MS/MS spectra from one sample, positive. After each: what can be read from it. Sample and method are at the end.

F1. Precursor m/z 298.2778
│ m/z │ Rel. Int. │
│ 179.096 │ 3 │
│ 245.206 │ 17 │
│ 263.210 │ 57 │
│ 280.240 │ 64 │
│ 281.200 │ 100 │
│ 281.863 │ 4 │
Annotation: Tentative composition C18H36NO2+. Much of the strong signal is not assigned to this ion. Eluted at 1.7 min.

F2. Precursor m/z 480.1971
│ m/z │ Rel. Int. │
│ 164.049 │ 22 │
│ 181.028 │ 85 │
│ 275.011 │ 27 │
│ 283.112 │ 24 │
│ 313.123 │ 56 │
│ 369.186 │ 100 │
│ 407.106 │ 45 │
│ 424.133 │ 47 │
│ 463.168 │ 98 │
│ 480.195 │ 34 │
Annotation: Precursor loses NH3 to 463.168, C4H8 to 424.133. Candidate ion formulas, none certain: C29H26N3O4+ 0.18. Eluted at 1.7 min.

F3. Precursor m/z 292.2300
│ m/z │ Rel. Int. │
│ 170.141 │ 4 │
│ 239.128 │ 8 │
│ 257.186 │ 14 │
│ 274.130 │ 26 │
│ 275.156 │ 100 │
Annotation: The ion is C18H30NO2+. This scan alone may not settle the call. Much of the strong signal is not assigned to this ion. Eluted at 1.8 min.

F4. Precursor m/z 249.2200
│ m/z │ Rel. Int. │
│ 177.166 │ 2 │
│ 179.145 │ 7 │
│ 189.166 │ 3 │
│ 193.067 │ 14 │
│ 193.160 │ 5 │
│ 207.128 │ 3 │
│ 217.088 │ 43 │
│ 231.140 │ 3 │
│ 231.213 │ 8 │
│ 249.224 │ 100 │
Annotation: Tentative composition C17H29O+. Eluted at 1.9 min.

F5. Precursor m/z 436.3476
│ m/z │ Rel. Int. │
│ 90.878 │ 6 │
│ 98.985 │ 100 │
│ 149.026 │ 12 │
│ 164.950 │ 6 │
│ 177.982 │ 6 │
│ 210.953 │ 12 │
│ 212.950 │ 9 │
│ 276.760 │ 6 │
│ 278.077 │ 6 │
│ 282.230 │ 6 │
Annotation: Tentative composition C26H46NO4+. Much of the strong signal is not assigned to this ion. Eluted at 1.9 min.

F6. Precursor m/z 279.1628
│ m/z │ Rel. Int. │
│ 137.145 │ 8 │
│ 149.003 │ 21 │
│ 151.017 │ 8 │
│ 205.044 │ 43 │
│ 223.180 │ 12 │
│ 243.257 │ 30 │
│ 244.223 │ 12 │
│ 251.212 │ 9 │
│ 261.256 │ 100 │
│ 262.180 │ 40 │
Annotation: The ion is C16H23O4+. This scan alone may not settle the call. Much of the strong signal is not assigned to this ion. Eluted at 2.1 min.

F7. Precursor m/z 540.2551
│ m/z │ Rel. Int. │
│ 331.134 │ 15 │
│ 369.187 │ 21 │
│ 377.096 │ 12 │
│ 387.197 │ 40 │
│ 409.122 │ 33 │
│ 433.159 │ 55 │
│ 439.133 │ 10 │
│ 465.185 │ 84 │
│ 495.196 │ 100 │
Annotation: Precursor loses C2H7N to 495.196. Candidate ion formulas, none certain: C30H39NO6P+ 0.08. Eluted at 2.1 min.

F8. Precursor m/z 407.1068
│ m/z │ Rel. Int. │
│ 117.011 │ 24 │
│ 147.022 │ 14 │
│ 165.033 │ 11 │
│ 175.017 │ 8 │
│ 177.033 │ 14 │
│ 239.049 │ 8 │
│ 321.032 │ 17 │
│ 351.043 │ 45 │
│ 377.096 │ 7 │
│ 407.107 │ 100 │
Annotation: Precursor loses CH2O to 377.096, C4H8 to 351.043. Eluted at 2.2 min.

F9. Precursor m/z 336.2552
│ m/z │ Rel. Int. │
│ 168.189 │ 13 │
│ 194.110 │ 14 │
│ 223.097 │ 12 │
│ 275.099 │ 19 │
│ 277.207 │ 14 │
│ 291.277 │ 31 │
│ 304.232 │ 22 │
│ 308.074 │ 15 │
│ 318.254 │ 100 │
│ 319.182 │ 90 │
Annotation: Tentative composition C20H34NO3+. This scan alone may not settle the call. Much of the strong signal is not assigned to this ion. Eluted at 2.3 min.

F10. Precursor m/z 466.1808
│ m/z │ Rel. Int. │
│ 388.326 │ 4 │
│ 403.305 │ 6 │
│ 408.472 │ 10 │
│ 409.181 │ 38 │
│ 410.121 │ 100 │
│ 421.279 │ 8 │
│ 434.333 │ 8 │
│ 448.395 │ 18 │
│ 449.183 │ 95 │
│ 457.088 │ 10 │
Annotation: Precursor loses C4H8 to 410.121. Candidate ion formulas, none certain: C26H29NO5P+ 0.08. Eluted at 2.3 min.

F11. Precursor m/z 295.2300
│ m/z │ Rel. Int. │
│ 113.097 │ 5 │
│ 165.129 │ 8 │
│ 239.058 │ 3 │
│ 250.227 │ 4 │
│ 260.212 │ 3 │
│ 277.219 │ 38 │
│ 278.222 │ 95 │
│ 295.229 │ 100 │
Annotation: C18H31O3+; most likely C18H30O3 as [M+H]+. No structure assigned. Eluted at 2.4 min.

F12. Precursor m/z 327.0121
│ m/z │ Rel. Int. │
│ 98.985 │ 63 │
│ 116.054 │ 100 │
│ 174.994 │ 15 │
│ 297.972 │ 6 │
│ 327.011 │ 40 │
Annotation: C9H19Cl3O4P+; most likely C9H18Cl3O4P as [M+H]+. No structure assigned. Eluted at 2.6 min.

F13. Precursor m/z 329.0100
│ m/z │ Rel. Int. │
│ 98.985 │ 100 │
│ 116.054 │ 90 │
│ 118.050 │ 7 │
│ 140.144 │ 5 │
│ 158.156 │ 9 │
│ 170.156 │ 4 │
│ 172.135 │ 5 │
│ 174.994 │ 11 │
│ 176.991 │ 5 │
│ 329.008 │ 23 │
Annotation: Small ions: 118.050 C4H8NO3+. Eluted at 2.6 min.

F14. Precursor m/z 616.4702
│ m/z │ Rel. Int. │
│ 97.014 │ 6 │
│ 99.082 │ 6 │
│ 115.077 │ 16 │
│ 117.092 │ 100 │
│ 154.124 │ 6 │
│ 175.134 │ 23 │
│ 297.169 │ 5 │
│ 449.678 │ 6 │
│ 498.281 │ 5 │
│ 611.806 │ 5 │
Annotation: [M+NH4]+ of C30H62O11; probably PPG (10), CC(O)COC(C)COC(C)COC(C)COC(C)COC(C)COC(C)COC(C)COC(C)COC(C)CO or a near isomer. Class: Organooxygen compounds. Confidence 0.89. Eluted at 2.7 min.
Annotated peaks: 97.014 CH5O5+ | 99.082 C6H11O+ | 115.077 C6H11O2+ | 117.092 C6H13O2+ | 154.124 C9H16NO+ | 175.134 C9H19O3+
Structure candidates for C30H62O11 [M+NH4]+, most likely first: PPG (10), CC(O)COC(C)COC(C)COC(C)COC(C)COC(C)COC(C)COC(C)COC(C)COC(C)CO: 34% | CC(O)COC(C)COC(C)COC(C)COC(C)COCC(C)OCC(C)OCC(C)OCC(C)OCC(C)O: 10% | not listed: 56%

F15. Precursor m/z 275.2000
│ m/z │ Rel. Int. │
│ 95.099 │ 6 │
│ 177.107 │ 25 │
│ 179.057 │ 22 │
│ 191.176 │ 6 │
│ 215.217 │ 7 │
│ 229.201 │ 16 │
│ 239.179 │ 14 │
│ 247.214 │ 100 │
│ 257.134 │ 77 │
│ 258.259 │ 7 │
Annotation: Tentative composition C18H27O2+. This scan alone may not settle the call. Much of the strong signal is not assigned to this ion. Eluted at 2.8 min.

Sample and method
Organism: Mus musculus
MS platform: LTQ Orbitrap Velos
Preparation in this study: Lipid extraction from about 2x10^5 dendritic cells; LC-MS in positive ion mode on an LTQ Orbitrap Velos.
Run details: time: 0 h; method: lipidomics, positive mode, LTQ Orbitrap Velos; material: dendritic cells; treatment: untreated
Title: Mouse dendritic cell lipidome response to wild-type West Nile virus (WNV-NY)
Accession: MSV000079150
